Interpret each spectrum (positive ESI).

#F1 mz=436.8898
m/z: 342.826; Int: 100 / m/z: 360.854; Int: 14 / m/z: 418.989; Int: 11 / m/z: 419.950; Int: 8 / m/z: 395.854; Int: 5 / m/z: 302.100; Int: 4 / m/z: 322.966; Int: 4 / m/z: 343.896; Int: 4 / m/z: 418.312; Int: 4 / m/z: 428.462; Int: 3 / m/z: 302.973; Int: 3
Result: Likely inorganic or metal-containing ion. A better scan would help confirm this. RT 317 s.

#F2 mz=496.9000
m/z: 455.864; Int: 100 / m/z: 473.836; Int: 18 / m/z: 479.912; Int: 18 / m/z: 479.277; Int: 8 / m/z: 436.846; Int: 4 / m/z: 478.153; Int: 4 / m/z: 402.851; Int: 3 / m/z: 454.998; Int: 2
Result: Likely inorganic or metal-containing ion. A better scan would help confirm this. RT 321 s.

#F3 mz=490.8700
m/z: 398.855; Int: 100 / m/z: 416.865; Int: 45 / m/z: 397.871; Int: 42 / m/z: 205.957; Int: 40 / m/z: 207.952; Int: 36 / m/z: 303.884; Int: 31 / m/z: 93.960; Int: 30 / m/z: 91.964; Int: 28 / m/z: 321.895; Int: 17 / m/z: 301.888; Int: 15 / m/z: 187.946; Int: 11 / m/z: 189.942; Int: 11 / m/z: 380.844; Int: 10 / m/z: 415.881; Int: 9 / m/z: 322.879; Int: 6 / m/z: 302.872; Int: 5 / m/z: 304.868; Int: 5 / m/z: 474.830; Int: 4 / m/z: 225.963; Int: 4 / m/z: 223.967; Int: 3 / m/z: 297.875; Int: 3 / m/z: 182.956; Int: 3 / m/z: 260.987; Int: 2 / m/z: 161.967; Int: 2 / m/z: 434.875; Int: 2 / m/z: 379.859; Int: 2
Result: Likely inorganic or metal-containing ion. RT 321 s.

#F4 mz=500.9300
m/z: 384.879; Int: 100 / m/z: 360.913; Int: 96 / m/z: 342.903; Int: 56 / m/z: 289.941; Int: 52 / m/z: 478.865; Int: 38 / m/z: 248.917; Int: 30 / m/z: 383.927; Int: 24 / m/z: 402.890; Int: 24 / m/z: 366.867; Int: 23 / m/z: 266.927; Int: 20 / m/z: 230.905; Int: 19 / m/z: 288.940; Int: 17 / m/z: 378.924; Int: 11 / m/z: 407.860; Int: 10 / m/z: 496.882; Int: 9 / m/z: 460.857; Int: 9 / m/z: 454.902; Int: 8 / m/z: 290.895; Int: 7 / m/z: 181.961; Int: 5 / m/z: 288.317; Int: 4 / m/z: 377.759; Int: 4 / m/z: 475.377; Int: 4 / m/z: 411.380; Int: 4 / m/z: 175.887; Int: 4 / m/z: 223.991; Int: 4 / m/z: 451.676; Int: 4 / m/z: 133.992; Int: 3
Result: Likely inorganic or metal-containing ion. RT 316 s.

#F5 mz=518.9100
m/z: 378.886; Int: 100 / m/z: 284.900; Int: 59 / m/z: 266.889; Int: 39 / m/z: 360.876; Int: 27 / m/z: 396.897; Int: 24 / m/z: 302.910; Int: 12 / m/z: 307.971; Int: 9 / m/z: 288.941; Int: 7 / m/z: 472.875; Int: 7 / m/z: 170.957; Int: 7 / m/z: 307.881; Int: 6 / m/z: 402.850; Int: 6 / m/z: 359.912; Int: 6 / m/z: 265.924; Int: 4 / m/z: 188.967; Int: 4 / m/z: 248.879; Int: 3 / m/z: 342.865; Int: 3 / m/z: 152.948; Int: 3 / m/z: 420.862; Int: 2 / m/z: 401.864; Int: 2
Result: Likely inorganic or metal-containing ion. RT 315 s.

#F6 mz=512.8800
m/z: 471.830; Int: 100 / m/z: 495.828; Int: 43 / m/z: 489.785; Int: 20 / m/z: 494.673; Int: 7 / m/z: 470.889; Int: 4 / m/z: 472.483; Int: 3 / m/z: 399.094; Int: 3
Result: Likely inorganic or metal-containing ion. A better scan would help confirm this. RT 320 s.

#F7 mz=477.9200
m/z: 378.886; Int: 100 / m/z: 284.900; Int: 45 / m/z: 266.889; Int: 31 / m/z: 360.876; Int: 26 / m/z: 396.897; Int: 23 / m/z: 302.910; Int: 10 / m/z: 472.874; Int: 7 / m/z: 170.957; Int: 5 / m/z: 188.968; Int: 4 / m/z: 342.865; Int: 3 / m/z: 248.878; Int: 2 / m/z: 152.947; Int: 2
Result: Likely inorganic or metal-containing ion. RT 316 s.

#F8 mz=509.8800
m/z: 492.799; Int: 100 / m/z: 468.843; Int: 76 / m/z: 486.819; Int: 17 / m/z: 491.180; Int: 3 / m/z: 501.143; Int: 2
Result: Likely inorganic or metal-containing ion. RT 323 s.

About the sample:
Organism or sample type: Homo sapiens
Instrument: LTQ Orbitrap Velos
Preparation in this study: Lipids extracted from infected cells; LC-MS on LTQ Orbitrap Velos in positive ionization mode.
Material: cells
Method: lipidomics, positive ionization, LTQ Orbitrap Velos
Strain: 2B4
Time: 12 h post-infection
Treatment: icSARS-CoV infection
Dose: MOI 5
Study: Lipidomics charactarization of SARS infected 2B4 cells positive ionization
Tags: proteomics
